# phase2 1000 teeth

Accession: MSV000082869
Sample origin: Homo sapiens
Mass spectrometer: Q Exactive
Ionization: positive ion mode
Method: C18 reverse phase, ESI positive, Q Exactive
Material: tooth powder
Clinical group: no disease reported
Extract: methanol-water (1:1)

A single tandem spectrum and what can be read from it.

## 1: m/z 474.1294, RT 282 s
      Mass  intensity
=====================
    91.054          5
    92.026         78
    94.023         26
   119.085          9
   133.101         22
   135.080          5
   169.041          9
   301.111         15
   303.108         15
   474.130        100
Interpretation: By mass alone: 133.101 C10H13+, 119.085 C9H11+, 91.054 C7H7+.
